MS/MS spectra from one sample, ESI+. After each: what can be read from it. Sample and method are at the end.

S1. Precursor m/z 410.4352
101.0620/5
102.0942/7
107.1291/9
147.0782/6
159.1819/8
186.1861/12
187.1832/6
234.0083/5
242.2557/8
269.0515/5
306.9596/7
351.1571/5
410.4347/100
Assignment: Tentative composition C27H56NO+. It comes off at 10.5 min.

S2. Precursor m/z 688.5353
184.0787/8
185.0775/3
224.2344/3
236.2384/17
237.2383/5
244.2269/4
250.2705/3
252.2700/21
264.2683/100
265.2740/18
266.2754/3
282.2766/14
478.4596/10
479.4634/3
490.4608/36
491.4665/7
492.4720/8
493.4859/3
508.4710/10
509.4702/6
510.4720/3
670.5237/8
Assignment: Tentatively the lipid HexCer 32:1;O3 (C38H73NO9, [M+H]+). It comes off at 9.2 min.
Peak assignments: 670.5237: C38H72NO8+ (loss of H2O); 509.4702: C36H61O+; 508.4710: C32H62NO3+; 490.4608: C32H60NO2+; 264.2683: C18H34N+

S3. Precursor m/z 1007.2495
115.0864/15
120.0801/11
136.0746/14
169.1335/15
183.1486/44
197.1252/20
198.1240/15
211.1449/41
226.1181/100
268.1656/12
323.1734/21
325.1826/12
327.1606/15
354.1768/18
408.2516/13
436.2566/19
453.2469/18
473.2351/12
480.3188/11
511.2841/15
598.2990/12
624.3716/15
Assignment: Small ions: 169.1335 C9H17N2O+, 115.0864 C5H11N2O+. Formula: undetermined. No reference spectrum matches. It comes off at 5.1 min.

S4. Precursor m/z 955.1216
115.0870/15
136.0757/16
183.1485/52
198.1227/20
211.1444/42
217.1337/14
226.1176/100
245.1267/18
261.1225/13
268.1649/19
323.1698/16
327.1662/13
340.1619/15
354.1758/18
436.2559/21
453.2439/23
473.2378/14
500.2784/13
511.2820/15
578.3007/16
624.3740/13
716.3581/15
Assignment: Small ions: 136.0757 C8H10NO+, 115.0870 C5H11N2O+. Commonly read as 136.0757 (tyrosine immonium), though other structures fit. Formula: undetermined. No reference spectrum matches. It comes off at 5.0 min.

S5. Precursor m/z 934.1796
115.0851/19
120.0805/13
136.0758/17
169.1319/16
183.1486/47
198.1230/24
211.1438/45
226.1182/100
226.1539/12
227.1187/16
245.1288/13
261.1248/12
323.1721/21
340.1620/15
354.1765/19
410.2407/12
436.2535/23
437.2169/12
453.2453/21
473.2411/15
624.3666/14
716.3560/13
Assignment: Small ions: 136.0758 C8H10NO+, 120.0805 C8H10N+. Commonly read as 136.0758 (tyrosine immonium), though other structures fit. Formula: undetermined. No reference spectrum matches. It comes off at 5.0 min.

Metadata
Organism or sample type: Homo sapiens
MS platform: maXis
Sample: material: breast milk; clinical group: healthy; extract: methanol-water (4:1); method: positive ESI, C18 RP-UPLC, maXis Impact, 5 uL injection
